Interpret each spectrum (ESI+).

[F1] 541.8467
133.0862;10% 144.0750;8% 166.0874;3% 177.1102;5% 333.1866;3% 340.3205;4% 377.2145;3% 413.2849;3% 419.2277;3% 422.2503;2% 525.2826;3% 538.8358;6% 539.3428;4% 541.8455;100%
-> Small ions: 144.0750 C5H10N3O2+. Formula: undetermined. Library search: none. Eluted at 8.8 min.

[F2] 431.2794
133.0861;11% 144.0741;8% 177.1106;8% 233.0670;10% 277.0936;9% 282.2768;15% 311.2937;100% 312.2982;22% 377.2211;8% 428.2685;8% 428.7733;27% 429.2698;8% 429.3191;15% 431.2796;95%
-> Tentative composition C26H39O5+. A better scan would help confirm this. Eluted at 8.9 min.

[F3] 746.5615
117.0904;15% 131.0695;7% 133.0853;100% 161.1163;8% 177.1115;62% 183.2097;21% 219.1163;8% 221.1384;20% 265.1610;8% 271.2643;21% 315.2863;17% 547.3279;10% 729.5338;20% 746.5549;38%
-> Mass differences fit NH3 to 729.5338. Tentative composition C37H80NO13+. Eluted at 8.9 min.
Possible structures for C37H76O13 [M+NH4]+ (probability): CCCCCCCCCCCCCOCCOCCOCCOCCOCCOCCOCCOCCOCCOCCOCCOCCO 0.28; CC(C)CCCCCCCCCCOCCOCCOCCOCCOCCOCCOCCOCCOCCOCCOCCOCCO 0.04; CCCCCCC(CCCCC)COCCOCCOCCOCCOCCOCCOCCOCCOCCOCCOCCOCCO 0.03; none of these 0.65

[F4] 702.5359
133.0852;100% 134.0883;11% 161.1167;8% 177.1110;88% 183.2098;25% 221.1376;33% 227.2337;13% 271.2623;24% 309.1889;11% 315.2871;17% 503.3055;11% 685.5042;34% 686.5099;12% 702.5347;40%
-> Mass differences fit NH3 to 685.5042. Likely formula C35H72O12 ([M+NH4]+, ion C35H76NO12+). Eluted at 9.0 min.
Possible structures for C35H72O12 [M+NH4]+ (probability): CCCCCCCCCCCCCOCCOCCOCCOCCOCCOCCOCCOCCOCCOCCOCCO 0.32; CC(C)CCCCCCCCCCOCCOCCOCCOCCOCCOCCOCCOCCOCCOCCOCCO 0.04; none of these 0.64

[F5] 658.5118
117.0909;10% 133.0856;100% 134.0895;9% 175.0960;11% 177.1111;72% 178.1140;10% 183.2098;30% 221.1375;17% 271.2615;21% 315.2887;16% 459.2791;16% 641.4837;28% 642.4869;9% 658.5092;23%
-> Mass differences fit NH3 to 641.4837. [M+NH4]+ of C33H68O11; a weak lead is C13-Alcohol-10-ethoxylate, CCCCCCCCCCCCCOCCOCCOCCOCCOCCOCCOCCOCCOCCOCCO or something close to it. Eluted at 9.0 min.
Possible structures for C33H68O11 [M+NH4]+ (probability): C13-Alcohol-10-ethoxylate, CCCCCCCCCCCCCOCCOCCOCCOCCOCCOCCOCCOCCOCCOCCO 0.41; CC(C)CCCCCCCCCCOCCOCCOCCOCCOCCOCCOCCOCCOCCOCCO 0.04; none of these 0.55

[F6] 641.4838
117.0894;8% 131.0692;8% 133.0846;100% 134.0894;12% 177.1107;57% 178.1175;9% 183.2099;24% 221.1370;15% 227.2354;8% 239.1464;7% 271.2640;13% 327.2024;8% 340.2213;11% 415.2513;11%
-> [M+H]+ of C33H68O11; a weak lead is C13-Alcohol-10-ethoxylate, CCCCCCCCCCCCCOCCOCCOCCOCCOCCOCCOCCOCCOCCOCCO or something close to it. Eluted at 9.0 min.
Possible structures for C33H68O11 [M+H]+ (probability): C13-Alcohol-10-ethoxylate, CCCCCCCCCCCCCOCCOCCOCCOCCOCCOCCOCCOCCOCCOCCO 0.35; CC(C)CCCCCCCCCCOCCOCCOCCOCCOCCOCCOCCOCCOCCOCCO 0.05; none of these 0.60

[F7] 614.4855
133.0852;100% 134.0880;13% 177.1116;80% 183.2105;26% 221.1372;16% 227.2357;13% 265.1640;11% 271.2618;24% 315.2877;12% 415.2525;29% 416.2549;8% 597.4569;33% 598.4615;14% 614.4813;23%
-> Mass differences fit NH3 to 597.4569. [M+NH4]+ of C31H64O10; a weak lead is CCCCCCCCCCCCCOCCOCCOCCOCCOCCOCCOCCOCCOCCO or something close to it. Likely class: Organooxygen compounds. Eluted at 9.0 min.
Possible structures for C31H64O10 [M+NH4]+ (probability): CCCCCCCCCCCCCOCCOCCOCCOCCOCCOCCOCCOCCOCCO 0.37; CC(C)CCCCCCCCCCOCCOCCOCCOCCOCCOCCOCCOCCOCCO 0.06; CCCCCCCCCCC(C)COCCOCCOCCOCCOCCOCCOCCOCCOCCO 0.04; none of these 0.53

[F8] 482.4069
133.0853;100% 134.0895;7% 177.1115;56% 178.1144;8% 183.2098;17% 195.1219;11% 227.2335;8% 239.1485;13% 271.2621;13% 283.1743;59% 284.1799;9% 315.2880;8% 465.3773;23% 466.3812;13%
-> Mass differences fit NH3 to 465.3773. Likely formula C25H52O7 ([M+NH4]+, ion C25H56NO7+). Eluted at 9.1 min.
Possible structures for C25H52O7 [M+NH4]+ (probability): CCCCCCCCCCCCCOCCOCCOCCOCCOCCOCCO 0.24; CCCCCCCCCCCC(C)OCCOCCOCCOCCOCCOCCO (in silico) 0.08; none of these 0.68

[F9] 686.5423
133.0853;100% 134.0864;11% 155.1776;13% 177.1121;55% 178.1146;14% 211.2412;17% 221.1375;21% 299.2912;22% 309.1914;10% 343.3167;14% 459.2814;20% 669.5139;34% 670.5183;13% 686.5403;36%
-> Mass differences fit NH3 to 669.5139. Likely formula C35H72O11 ([M+NH4]+, ion C35H76NO11+). Eluted at 9.9 min.
Possible structures for C35H72O11 [M+NH4]+ (probability): CCCCCCCCCCCCCCCOCCOCCOCCOCCOCCOCCOCCOCCOCCOCCO 0.45; none of these 0.55

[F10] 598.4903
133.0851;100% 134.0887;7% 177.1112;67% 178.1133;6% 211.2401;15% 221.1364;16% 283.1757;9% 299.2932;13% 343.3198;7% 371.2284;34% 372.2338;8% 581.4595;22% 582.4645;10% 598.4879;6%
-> Mass differences fit NH3 to 581.4595. [M+NH4]+ of C31H64O9; a weak lead is CCCCCCCCCCCCCCCOCCOCCOCCOCCOCCOCCOCCOCCO or something close to it. Eluted at 10.0 min.
Possible structures for C31H64O9 [M+NH4]+ (probability): CCCCCCCCCCCCCCCOCCOCCOCCOCCOCCOCCOCCOCCO 0.41; none of these 0.59

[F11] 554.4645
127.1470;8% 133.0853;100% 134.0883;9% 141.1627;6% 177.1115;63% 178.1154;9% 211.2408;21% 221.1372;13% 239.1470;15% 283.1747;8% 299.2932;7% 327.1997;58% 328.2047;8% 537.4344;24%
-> Mass differences fit NH3 to 537.4344. [M+NH4]+ of C29H60O8; a weak lead is CCCCCCCCCCCCCCCOCCOCCOCCOCCOCCOCCOCCO or something close to it. Eluted at 10.0 min.
Possible structures for C29H60O8 [M+NH4]+ (probability): CCCCCCCCCCCCCCCOCCOCCOCCOCCOCCOCCOCCO 0.54; none of these 0.46

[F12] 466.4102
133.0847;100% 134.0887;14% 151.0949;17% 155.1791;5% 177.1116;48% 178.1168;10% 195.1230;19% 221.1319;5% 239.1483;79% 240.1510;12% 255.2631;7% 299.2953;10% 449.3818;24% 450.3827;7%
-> Mass differences fit NH3 to 449.3818. [M+NH4]+ of C25H52O6; a weak lead is CCCCCCCCCCCCCCCOCCOCCOCCOCCOCCO or something close to it. Eluted at 10.1 min.
Possible structures for C25H52O6 [M+NH4]+ (probability): CCCCCCCCCCCCCCCOCCOCCOCCOCCOCCO 0.53; none of these 0.47

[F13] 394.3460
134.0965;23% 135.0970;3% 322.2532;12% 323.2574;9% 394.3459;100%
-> Likely DODPA, CC(C)(C)CC(C)(C)c1ccc(Nc2ccc(C(C)(C)CC(C)(C)C)cc2)cc1 (C28H43N, [M+H]+). Eluted at 12.0 min.
Possible structures for C28H43N [M+H]+ (probability): DODPA, CC(C)(C)CC(C)(C)c1ccc(Nc2ccc(C(C)(C)CC(C)(C)C)cc2)cc1 0.71; CCCCCC(C)(C)c1ccc(Nc2ccc(C(C)(C)CCCCC)cc2)cc1 0.12; CCC(C)(C)C(C)(C)c1ccc(Nc2ccc(C(C)(C)C(C)(C)CC)cc2)cc1 0.04; none of these 0.13

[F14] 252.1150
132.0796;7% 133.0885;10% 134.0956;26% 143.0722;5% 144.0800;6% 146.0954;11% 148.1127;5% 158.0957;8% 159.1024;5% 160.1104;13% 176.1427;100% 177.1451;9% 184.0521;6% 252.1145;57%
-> Ranked ion formulas (unconfirmed): C14H19ClNO+ (score 0.40, explains 91%). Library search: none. Eluted at 14.2 min.

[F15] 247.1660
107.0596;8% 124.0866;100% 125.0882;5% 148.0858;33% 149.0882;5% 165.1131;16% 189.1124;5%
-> Tentative composition C12H19N6+. Eluted at 14.2 min.

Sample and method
Species named by the depositors: Homo sapiens
Mass spectrometer: maXis
Preparation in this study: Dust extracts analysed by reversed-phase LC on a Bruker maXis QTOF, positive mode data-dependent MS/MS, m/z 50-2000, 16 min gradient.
Material: child mattress dust
Health: no asthma
Project: Mattress Dust
Keywords: asthma
MassIVE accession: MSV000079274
